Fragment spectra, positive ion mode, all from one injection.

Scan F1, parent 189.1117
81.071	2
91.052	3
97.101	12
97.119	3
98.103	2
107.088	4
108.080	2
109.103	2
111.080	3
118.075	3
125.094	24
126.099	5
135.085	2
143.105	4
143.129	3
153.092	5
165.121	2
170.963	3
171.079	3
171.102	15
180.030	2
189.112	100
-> Tentatively Azelaic acid, O=C(O)CCCCCCCC(=O)O (C9H16O4, [M+H]+). Likely class: Fatty Acyls. (p = 0.68). Retention time: 3.1 min.
Fragment ions: 189.112 = precursor; 171.102 = C9H15O3+ (loss of H2O); 153.092 = C9H13O2+ (loss of 2 H2O); 143.105 = C8H15O2+ (loss of CH2O2); 125.094 = C8H13O+ (loss of CH2O2 + H2O); 111.080 = C7H11O+ (loss of C2H6O3); 97.101 = C7H13+ (loss of C2H4O4); 81.071 = C6H9+
Structure candidates for C9H16O4 [M+H]+, most likely first: Azelaic acid, O=C(O)CCCCCCCC(=O)O: 0.68; something else: 0.32

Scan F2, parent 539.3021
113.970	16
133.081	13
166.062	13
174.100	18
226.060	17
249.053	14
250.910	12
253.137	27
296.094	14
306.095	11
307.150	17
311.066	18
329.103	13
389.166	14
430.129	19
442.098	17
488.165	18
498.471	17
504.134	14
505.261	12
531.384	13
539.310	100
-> Composition C23H48NaO12+; not identified further. Another ion of the same compound would help confirm this. Much of the strong signal is not assigned to this ion. Retention time: 3.1 min.

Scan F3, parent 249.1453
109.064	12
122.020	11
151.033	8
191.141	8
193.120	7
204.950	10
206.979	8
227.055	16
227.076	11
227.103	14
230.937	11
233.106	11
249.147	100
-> Best ion formula, uncertain: C13H22NaO3+. Another ion of the same compound would help confirm this. Retention time: 3.6 min.

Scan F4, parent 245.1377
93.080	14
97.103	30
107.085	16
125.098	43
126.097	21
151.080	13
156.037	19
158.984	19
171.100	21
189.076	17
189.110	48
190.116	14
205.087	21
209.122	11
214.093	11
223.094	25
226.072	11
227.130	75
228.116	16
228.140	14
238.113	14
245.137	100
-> Best ion formula, uncertain: C12H21O5+. Much of the strong signal is not assigned to this ion. Retention time: 3.0 min.

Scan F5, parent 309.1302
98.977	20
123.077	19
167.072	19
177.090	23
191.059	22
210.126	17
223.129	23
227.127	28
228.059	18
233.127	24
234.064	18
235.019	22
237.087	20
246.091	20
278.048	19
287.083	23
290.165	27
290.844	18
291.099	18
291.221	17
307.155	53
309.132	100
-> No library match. Formula: undetermined. Mass differences fit C3H2O3 to 223.129, C5H8O4 to 177.090. Retention time: 3.1 min.

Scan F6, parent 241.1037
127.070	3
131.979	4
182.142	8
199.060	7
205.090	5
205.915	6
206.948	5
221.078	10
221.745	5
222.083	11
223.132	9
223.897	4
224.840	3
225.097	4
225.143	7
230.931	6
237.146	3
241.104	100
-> Best ion formula, uncertain: C10H18NaO5+. Another ion of the same compound would help confirm this. Retention time: 2.9 min.

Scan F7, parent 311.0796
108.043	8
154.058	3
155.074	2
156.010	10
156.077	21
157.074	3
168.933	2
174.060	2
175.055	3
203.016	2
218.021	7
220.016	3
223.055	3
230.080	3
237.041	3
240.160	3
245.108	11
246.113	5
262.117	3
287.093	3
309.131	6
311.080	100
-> Tentatively Sulfadimethoxine, COc1cc(NS(=O)(=O)c2ccc(N)cc2)nc(OC)n1 (C12H14N4O4S, [M+H]+). Likely class: Benzene and substituted derivatives. (p = 0.57). Retention time: 3.4 min.
Fragment ions: 311.080 = precursor; 223.055 = C10H11N2O2S+ (loss of C2H4N2O2); 220.016 = C9H6N3O2S+ (loss of C3H9NO2); 175.055 = C6H11N2O2S+; 174.060 = C7H12NO2S+; 156.077 = C6H10N3O2+; 108.043 = C6H6NO+
Structure candidates for C12H14N4O4S [M+H]+, most likely first: Sulfadimethoxine, COc1cc(NS(=O)(=O)c2ccc(N)cc2)nc(OC)n1: 0.57; Sulfadoxine, COc1ncnc(NS(=O)(=O)c2ccc(N)cc2)c1OC: 0.17; sulphamoprine, COc1cc(OC)nc(NS(=O)(=O)c2ccc(N)cc2)n1: 0.12; something else: 0.14

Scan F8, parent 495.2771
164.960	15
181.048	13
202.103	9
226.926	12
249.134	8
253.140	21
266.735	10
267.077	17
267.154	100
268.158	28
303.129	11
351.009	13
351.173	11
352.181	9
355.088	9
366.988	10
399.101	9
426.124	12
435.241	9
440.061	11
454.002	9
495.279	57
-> Tentatively COCCOCCOCCOCCOCCOCCOCCOCCOCCOCCO (C21H44O11, [M+Na]+). Another ion of the same compound would help confirm this. (p = 0.60). Retention time: 3.0 min.
Fragment ions: 495.279 = precursor; 303.129 = C10H23O10+; 249.134 = C11H21O6+

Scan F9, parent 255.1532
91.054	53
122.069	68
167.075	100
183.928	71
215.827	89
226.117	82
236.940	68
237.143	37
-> Best ion formula, uncertain: C12H24NaO4+. Another ion of the same compound would help confirm this. Retention time: 3.6 min.

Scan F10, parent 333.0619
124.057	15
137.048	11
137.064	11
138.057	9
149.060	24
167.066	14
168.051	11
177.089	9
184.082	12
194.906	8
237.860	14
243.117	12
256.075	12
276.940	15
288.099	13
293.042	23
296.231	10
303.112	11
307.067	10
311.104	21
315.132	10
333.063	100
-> Best ion formula, uncertain: C12H14N4NaO4S+. Another ion of the same compound would help confirm this. Retention time: 3.4 min.

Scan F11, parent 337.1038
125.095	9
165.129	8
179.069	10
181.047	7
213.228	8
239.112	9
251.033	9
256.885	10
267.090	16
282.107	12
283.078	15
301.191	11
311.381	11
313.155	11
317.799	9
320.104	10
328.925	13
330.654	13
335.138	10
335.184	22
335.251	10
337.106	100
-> Best ion formula, uncertain: C18H18NaO5+. Another ion of the same compound would help confirm this. Retention time: 3.2 min.

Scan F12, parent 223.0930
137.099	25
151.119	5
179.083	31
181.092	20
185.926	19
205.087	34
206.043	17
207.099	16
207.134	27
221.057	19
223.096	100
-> Best ion formula, uncertain: C10H16NaO4+. Another ion of the same compound would help confirm this. Retention time: 3.3 min.

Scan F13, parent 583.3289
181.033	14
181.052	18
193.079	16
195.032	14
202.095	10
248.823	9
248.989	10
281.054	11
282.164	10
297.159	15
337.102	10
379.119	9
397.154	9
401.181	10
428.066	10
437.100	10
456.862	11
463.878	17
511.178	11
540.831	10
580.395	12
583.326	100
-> Best ion formula, uncertain: C25H52NaO13+. Another ion of the same compound would help confirm this. Retention time: 3.2 min.

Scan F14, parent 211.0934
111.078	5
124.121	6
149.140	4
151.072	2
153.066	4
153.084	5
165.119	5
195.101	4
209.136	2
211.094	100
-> Composition C9H16NaO4+; not identified further. Another ion of the same compound would help confirm this. Retention time: 3.1 min.

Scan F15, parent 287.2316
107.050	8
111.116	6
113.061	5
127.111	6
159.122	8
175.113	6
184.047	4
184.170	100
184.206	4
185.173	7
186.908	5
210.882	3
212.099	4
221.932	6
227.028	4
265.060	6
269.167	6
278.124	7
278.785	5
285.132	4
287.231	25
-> Best ion formula, uncertain: C15H31N2O3+. A better scan would help confirm this. (p = 0.90). Retention time: 3.3 min.
Fragment ions: 287.231 = precursor; 184.206 = C12H26N+; 184.170 = C11H22NO+; 127.111 = C8H15O+; 113.061 = C6H9O2+; 111.116 = C8H15+; 107.050 = C7H7O+
Structure candidates for C15H30N2O3 [M+H]+, most likely first: carboxymethyl-dimethyl-[3-(octanoylamino)propyl]azanium, CCCCCCCC(=O)NCCC[N+](C)(C)CC(=O)[O-]: 0.19; something else: 0.81

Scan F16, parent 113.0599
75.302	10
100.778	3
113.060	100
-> Best ion formula, uncertain: C6H9O2+. Possibly formed in the source. Retention time: 2.8 min.

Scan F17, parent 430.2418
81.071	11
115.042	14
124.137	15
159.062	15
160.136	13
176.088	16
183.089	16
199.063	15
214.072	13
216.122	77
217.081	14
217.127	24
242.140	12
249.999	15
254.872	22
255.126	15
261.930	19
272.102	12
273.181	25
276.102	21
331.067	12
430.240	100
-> Best ion formula, uncertain: C21H36NO8+. A better scan would help confirm this. Retention time: 3.0 min.

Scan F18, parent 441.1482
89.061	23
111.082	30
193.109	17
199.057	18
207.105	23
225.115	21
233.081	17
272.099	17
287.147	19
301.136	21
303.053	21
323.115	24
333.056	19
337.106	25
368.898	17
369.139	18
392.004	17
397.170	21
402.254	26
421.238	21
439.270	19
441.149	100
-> Best ion formula, uncertain: C22H26NaO8+. Another ion of the same compound would help confirm this. Retention time: 3.7 min.

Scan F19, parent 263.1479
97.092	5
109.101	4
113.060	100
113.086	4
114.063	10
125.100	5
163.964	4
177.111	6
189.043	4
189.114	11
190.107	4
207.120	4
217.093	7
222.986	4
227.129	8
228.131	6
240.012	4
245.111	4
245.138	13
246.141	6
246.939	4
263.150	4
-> Best ion formula, uncertain: C12H23O6+. A better scan would help confirm this. (p = 0.85). Retention time: 3.1 min.
Fragment ions: 263.150 = precursor; 245.138 = C12H21O5+ (loss of H2O); 227.129 = C12H19O4+ (loss of 2 H2O); 189.114 = C9H17O4+ (loss of C3H6O2); 177.111 = C8H17O4+ (loss of C4H6O2); 113.060 = C6H9O2+; 109.101 = C8H13+

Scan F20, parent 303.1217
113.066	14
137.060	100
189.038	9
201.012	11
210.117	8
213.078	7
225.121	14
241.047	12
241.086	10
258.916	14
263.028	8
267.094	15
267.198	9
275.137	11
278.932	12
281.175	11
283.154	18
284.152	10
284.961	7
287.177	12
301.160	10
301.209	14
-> Best ion formula, uncertain: C17H19O5+. A better scan would help confirm this. Much of the strong signal is not assigned to this ion. Retention time: 3.5 min.

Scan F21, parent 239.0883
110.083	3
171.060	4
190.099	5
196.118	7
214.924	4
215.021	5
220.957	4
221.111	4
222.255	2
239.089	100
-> Best ion formula, uncertain: C10H16NaO5+. Another ion of the same compound would help confirm this. Retention time: 2.8 min.

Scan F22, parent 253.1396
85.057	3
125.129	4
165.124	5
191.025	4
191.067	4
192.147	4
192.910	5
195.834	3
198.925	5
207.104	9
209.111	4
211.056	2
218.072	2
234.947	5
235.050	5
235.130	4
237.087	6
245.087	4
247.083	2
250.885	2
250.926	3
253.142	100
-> Best ion formula, uncertain: C12H22NaO4+. A better scan would help confirm this. Retention time: 3.1 min.

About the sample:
Sample origin: Homo sapiens
Instrument: maXis
Time: Week 6
Clinical group: healthy
Material: skin swab, lower back
Method: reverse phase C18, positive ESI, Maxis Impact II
Study: Lululemon clothes study
MassIVE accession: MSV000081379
